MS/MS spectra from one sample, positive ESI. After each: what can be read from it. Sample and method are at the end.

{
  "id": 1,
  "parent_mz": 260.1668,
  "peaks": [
  {"mz": 137.0919, "intensity": 15},
  {"mz": 147.0660, "intensity": 8},
  {"mz": 163.0732, "intensity": 12, "assignment": "C10H11O2+ (C6H11N lost)"},
  {"mz": 174.0525, "intensity": 10, "assignment": "C10H8NO2+ (C6H14 lost)"},
  {"mz": 175.0607, "intensity": 100},
  {"mz": 176.0651, "intensity": 15},
  {"mz": 188.0691, "intensity": 19, "assignment": "C11H10NO2+ (C5H12 lost)"},
  {"mz": 189.0773, "intensity": 25},
  {"mz": 244.1330, "intensity": 12, "assignment": "C15H18NO2+ (CH4 lost)"}
]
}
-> [M+H]+ of C16H21NO2; best candidate, uncertain: 2-heptyl-3-hydroxy-4(1H)-Quinolone, CCCCCCCc1nc2ccccc2c(O)c1O. Estimated probability 0.54. It comes off at 506 s.
Possible structures for C16H21NO2 [M+H]+ (probability): 2-heptyl-3-hydroxy-4(1H)-Quinolone, CCCCCCCc1nc2ccccc2c(O)c1O (0.54) | none of these (0.46)

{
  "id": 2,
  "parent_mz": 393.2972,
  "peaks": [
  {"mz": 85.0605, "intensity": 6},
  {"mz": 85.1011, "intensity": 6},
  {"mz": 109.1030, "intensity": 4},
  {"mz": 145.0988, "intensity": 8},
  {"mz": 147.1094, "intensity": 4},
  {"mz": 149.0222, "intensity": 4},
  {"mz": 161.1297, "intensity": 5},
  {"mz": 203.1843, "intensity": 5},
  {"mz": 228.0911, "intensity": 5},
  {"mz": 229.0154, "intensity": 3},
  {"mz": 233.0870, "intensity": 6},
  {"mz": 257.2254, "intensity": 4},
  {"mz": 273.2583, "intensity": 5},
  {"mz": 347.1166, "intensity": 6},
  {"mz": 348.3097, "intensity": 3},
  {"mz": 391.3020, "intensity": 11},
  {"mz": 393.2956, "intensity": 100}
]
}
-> Ion formula probably C24H41O4+. This scan alone may not settle the call. It comes off at 499 s.

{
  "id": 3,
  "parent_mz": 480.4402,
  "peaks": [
  {"mz": 81.0713, "intensity": 3},
  {"mz": 86.8972, "intensity": 3},
  {"mz": 109.0993, "intensity": 4},
  {"mz": 117.0882, "intensity": 3},
  {"mz": 163.0910, "intensity": 3},
  {"mz": 183.1712, "intensity": 3},
  {"mz": 200.1999, "intensity": 6, "assignment": "C12H26NO+"},
  {"mz": 212.2585, "intensity": 3},
  {"mz": 238.1996, "intensity": 3},
  {"mz": 240.2248, "intensity": 3},
  {"mz": 250.2519, "intensity": 13, "assignment": "C17H32N+"},
  {"mz": 262.2513, "intensity": 100, "assignment": "C18H32N+"},
  {"mz": 263.2516, "intensity": 24},
  {"mz": 264.2585, "intensity": 8},
  {"mz": 280.2616, "intensity": 15, "assignment": "C18H34NO+"},
  {"mz": 281.2607, "intensity": 11},
  {"mz": 435.3751, "intensity": 3},
  {"mz": 444.4134, "intensity": 15, "assignment": "C30H54NO+ (2 H2O lost)"},
  {"mz": 445.4257, "intensity": 9},
  {"mz": 462.4296, "intensity": 75, "assignment": "C30H56NO2+ (H2O lost)"},
  {"mz": 463.4332, "intensity": 19},
  {"mz": 464.4530, "intensity": 4}
]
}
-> A weak lead: Cer 30:2;O2, C30H57NO3, [M+H]+. Estimated probability 0.68. It comes off at 503 s.

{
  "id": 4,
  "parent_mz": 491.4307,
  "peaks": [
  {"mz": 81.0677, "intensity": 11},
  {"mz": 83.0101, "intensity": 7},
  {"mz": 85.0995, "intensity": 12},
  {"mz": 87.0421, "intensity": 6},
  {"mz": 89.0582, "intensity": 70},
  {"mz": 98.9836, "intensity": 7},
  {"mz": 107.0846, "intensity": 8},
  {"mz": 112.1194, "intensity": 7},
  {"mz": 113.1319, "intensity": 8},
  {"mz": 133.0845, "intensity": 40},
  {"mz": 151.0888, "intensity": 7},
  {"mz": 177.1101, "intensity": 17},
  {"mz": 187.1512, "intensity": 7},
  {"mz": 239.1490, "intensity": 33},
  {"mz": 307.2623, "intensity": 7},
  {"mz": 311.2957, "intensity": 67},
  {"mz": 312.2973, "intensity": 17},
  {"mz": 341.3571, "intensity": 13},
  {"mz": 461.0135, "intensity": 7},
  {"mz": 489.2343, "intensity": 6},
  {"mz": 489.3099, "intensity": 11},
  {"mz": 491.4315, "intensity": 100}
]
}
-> Low-mass fragments fit 113.1319 C8H17+, 107.0846 C8H11+, 89.0582 C4H9O2+, 87.0421 C4H7O2+, 85.0995 C6H13+. Formula: undetermined. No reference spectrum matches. It comes off at 509 s.

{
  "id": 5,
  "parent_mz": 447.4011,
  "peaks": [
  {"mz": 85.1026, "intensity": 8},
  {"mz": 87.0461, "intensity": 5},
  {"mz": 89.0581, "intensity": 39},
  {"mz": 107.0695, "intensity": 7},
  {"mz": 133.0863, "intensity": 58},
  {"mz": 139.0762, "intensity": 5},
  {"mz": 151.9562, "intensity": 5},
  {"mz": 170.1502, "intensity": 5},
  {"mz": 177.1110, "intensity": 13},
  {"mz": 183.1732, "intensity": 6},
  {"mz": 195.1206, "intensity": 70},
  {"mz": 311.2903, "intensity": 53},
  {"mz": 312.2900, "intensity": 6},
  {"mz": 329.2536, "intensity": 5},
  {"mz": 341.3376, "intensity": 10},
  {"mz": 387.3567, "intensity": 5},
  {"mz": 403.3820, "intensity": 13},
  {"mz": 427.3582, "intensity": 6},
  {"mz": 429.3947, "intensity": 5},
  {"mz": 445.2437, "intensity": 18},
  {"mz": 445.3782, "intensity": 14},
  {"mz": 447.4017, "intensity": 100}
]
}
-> Ion formula probably C26H55O5+. This scan alone may not settle the call. It comes off at 512 s.

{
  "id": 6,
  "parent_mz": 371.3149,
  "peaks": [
  {"mz": 101.0579, "intensity": 7, "assignment": "C5H9O2+"},
  {"mz": 102.0631, "intensity": 2},
  {"mz": 111.0433, "intensity": 10, "assignment": "C6H7O2+"},
  {"mz": 113.1326, "intensity": 4},
  {"mz": 129.0305, "intensity": 4},
  {"mz": 129.0534, "intensity": 100, "assignment": "C6H9O3+"},
  {"mz": 137.1292, "intensity": 2},
  {"mz": 147.0643, "intensity": 43, "assignment": "C6H11O4+"},
  {"mz": 241.1811, "intensity": 12},
  {"mz": 259.1848, "intensity": 7},
  {"mz": 261.0032, "intensity": 2},
  {"mz": 285.0114, "intensity": 3},
  {"mz": 355.0676, "intensity": 3},
  {"mz": 369.3183, "intensity": 5}
]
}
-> Ion formula C22H43O4+; adduct and structure open. This scan alone may not settle the call. Estimated probability 0.96. It comes off at 501 s.

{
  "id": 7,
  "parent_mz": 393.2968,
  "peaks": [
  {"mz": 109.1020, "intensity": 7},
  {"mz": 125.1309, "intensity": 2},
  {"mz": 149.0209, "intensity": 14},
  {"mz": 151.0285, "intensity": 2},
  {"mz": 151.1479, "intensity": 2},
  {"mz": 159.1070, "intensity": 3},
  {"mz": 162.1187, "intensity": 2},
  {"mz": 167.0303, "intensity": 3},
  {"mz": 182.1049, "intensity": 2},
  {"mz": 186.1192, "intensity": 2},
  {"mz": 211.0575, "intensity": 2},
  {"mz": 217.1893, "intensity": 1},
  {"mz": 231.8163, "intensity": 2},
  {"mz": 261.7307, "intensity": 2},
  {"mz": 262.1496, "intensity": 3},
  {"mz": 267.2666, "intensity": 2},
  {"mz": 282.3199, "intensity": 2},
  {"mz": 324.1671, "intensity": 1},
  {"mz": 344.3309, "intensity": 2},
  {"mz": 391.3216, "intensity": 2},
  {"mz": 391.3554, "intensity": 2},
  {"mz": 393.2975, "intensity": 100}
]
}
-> Ion formula probably C24H41O4+. This scan alone may not settle the call. It comes off at 501 s.

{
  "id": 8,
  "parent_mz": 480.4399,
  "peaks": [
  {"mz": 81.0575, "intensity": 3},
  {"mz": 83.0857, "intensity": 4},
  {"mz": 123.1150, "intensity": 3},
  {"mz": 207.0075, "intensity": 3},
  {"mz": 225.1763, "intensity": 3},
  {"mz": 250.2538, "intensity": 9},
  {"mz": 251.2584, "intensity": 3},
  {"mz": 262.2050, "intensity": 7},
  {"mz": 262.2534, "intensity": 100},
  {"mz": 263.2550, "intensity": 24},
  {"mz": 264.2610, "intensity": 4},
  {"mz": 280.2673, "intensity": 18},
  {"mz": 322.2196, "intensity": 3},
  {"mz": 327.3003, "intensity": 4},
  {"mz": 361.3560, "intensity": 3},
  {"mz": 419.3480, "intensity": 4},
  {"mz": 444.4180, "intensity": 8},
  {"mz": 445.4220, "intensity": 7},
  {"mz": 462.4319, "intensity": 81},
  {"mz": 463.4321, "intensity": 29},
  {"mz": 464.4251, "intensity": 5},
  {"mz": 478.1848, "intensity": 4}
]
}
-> Ion formula probably C30H58NO3+. This scan alone may not settle the call. It comes off at 504 s.

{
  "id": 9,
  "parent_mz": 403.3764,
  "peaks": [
  {"mz": 89.0593, "intensity": 75},
  {"mz": 98.9846, "intensity": 6},
  {"mz": 107.0691, "intensity": 6, "assignment": "C4H11O3+"},
  {"mz": 131.0873, "intensity": 6},
  {"mz": 133.0832, "intensity": 29},
  {"mz": 151.0955, "intensity": 100, "assignment": "C6H15O4+"},
  {"mz": 152.0973, "intensity": 17},
  {"mz": 165.1612, "intensity": 8, "assignment": "C12H21+"},
  {"mz": 177.1067, "intensity": 9},
  {"mz": 217.1007, "intensity": 7},
  {"mz": 223.1058, "intensity": 6},
  {"mz": 231.1770, "intensity": 6},
  {"mz": 326.2939, "intensity": 6},
  {"mz": 342.3195, "intensity": 6},
  {"mz": 346.3575, "intensity": 6},
  {"mz": 353.3220, "intensity": 7},
  {"mz": 367.3420, "intensity": 15},
  {"mz": 368.3391, "intensity": 7},
  {"mz": 385.3436, "intensity": 35},
  {"mz": 386.3603, "intensity": 10},
  {"mz": 401.2906, "intensity": 6},
  {"mz": 401.3466, "intensity": 7}
]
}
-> Ion C24H51O4+, likely [M+H]+ of C24H50O4; structure open. Likely class: Organooxygen compounds. Estimated probability 0.84. It comes off at 512 s.
Possible structures for C24H50O4 [M+H]+ (probability): 2-[2-(2-octadecoxyethoxy)ethoxy]ethanol, CCCCCCCCCCCCCCCCCCOCCOCCOCCO (0.39) | 1-[2-[2-(2-nonoxyethoxy)ethoxy]ethoxy]nonane, CCCCCCCCCOCCOCCOCCOCCCCCCCCC (0.05) | 1-[2-[2-(2-hexoxyethoxy)ethoxy]ethoxy]dodecane, CCCCCCCCCCCCOCCOCCOCCOCCCCCC (0.03) | 1-[2-[2-(2-pentoxyethoxy)ethoxy]ethoxy]tridecane, CCCCCCCCCCCCCOCCOCCOCCOCCCCC (0.03) | none of these (0.50)

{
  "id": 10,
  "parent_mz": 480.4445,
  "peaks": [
  {"mz": 81.0658, "intensity": 4},
  {"mz": 86.0604, "intensity": 3},
  {"mz": 87.0434, "intensity": 9, "assignment": "C4H7O2+"},
  {"mz": 98.9716, "intensity": 3},
  {"mz": 123.0963, "intensity": 3},
  {"mz": 163.1465, "intensity": 3},
  {"mz": 195.9274, "intensity": 4},
  {"mz": 209.0953, "intensity": 3},
  {"mz": 227.1946, "intensity": 4},
  {"mz": 250.2506, "intensity": 6, "assignment": "C17H32N+"},
  {"mz": 251.2549, "intensity": 3},
  {"mz": 262.2149, "intensity": 3},
  {"mz": 262.2524, "intensity": 100, "assignment": "C18H32N+"},
  {"mz": 263.2542, "intensity": 21},
  {"mz": 263.7652, "intensity": 3},
  {"mz": 280.2617, "intensity": 15, "assignment": "C18H34NO+"},
  {"mz": 425.8696, "intensity": 3},
  {"mz": 444.4185, "intensity": 12, "assignment": "C30H54NO+ (2 H2O lost)"},
  {"mz": 445.4091, "intensity": 4},
  {"mz": 462.4270, "intensity": 56, "assignment": "C30H56NO2+ (H2O lost)"},
  {"mz": 463.4304, "intensity": 12},
  {"mz": 464.4402, "intensity": 6}
]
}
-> A weak lead: Cer 30:2;O2, C30H57NO3, [M+H]+. Estimated probability 0.68. It comes off at 504 s.

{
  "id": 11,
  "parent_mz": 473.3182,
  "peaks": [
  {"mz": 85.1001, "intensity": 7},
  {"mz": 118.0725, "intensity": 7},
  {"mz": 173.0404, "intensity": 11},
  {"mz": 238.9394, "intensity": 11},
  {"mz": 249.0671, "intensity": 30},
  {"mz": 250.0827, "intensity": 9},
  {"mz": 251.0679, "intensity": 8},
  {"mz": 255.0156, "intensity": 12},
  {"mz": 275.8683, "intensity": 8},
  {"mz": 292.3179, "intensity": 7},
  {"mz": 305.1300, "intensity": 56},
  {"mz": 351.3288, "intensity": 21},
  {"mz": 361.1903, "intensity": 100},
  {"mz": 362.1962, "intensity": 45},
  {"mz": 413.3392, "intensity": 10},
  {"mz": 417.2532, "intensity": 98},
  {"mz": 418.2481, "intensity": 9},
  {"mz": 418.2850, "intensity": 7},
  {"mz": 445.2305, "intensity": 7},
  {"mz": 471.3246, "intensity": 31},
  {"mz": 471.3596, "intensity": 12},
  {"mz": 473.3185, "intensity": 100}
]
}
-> Precursor loses C4H8 to 417.2532. Low-mass fragments fit 85.1001 C6H13+. Formula: undetermined. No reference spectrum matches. It comes off at 503 s.

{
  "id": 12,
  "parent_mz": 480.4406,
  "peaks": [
  {"mz": 111.0980, "intensity": 4},
  {"mz": 114.0573, "intensity": 3},
  {"mz": 121.1038, "intensity": 3},
  {"mz": 123.1148, "intensity": 3},
  {"mz": 183.0353, "intensity": 2},
  {"mz": 183.1557, "intensity": 3},
  {"mz": 201.0684, "intensity": 3},
  {"mz": 206.1947, "intensity": 3},
  {"mz": 209.1026, "intensity": 4},
  {"mz": 250.2562, "intensity": 18},
  {"mz": 253.1957, "intensity": 3},
  {"mz": 262.2109, "intensity": 4},
  {"mz": 262.2510, "intensity": 100, "assignment": "C18H32N+"},
  {"mz": 263.2556, "intensity": 36},
  {"mz": 280.2619, "intensity": 25, "assignment": "C18H34NO+"},
  {"mz": 281.2653, "intensity": 7},
  {"mz": 331.7139, "intensity": 3},
  {"mz": 432.4197, "intensity": 3},
  {"mz": 444.4122, "intensity": 8},
  {"mz": 445.4322, "intensity": 7},
  {"mz": 462.4279, "intensity": 70, "assignment": "C30H56NO2+ (H2O lost)"},
  {"mz": 463.4390, "intensity": 18}
]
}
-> A weak lead: Cer 30:2;O2, C30H57NO3, [M+H]+. This scan alone may not settle the call. Estimated probability 0.65. It comes off at 501 s.

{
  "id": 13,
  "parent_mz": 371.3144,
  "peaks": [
  {"mz": 88.0728, "intensity": 8},
  {"mz": 93.0624, "intensity": 4},
  {"mz": 101.0592, "intensity": 37, "assignment": "C5H9O2+"},
  {"mz": 111.0430, "intensity": 30, "assignment": "C6H7O2+"},
  {"mz": 113.1335, "intensity": 4},
  {"mz": 129.0537, "intensity": 100, "assignment": "C6H9O3+"},
  {"mz": 129.1010, "intensity": 3},
  {"mz": 130.0537, "intensity": 13},
  {"mz": 137.1008, "intensity": 3},
  {"mz": 147.0292, "intensity": 5},
  {"mz": 147.0636, "intensity": 33, "assignment": "C6H11O4+"},
  {"mz": 148.0631, "intensity": 4},
  {"mz": 219.0730, "intensity": 6},
  {"mz": 235.1238, "intensity": 5},
  {"mz": 241.1317, "intensity": 3},
  {"mz": 241.1798, "intensity": 8},
  {"mz": 242.1820, "intensity": 7},
  {"mz": 259.1869, "intensity": 16, "assignment": "C14H27O4+"},
  {"mz": 266.9958, "intensity": 4},
  {"mz": 278.2866, "intensity": 6},
  {"mz": 287.9850, "intensity": 4},
  {"mz": 369.3148, "intensity": 12}
]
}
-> Ion formula C22H43O4+; adduct and structure open. This scan alone may not settle the call. Estimated probability 0.96. It comes off at 502 s.

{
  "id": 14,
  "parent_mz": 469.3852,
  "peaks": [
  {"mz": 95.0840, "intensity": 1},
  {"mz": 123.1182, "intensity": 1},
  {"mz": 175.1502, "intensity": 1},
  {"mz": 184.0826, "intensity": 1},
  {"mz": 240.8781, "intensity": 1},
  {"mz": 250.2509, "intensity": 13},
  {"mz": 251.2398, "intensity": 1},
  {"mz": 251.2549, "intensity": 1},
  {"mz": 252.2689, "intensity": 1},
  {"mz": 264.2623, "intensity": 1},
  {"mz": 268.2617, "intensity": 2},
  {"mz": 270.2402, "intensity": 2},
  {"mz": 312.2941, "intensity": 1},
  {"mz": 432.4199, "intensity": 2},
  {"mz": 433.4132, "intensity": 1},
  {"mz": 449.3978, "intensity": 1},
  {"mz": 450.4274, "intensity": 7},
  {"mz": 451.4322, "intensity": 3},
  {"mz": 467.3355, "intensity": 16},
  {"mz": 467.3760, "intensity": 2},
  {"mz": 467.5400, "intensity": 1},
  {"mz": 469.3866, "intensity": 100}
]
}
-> Ion formula probably C26H54NaO5+. This ion alone may not settle the call. It comes off at 511 s.

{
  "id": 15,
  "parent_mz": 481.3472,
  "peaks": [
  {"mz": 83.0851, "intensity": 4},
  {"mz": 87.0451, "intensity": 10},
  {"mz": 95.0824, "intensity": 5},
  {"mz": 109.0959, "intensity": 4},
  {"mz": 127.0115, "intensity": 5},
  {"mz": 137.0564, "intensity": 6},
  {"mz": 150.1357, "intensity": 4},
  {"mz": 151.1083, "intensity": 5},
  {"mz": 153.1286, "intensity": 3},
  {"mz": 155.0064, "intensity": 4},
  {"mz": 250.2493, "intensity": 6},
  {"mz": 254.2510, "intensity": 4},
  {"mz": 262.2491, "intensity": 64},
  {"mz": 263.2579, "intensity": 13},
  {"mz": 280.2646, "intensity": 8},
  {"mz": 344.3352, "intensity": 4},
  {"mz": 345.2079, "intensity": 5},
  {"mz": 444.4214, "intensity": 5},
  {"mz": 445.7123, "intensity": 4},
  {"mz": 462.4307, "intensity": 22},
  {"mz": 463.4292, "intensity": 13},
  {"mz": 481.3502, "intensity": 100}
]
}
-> Ion formula C26H50NaO6+; adduct and structure open. This ion alone may not settle the call. It comes off at 506 s.

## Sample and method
Species: Homo sapiens
Acquired on: maXis impact HD
Run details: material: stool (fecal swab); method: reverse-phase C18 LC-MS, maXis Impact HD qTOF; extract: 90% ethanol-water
Project: American Gut Phase 1 - Metabolomics
Tags: human, stool, fecal, metabolome
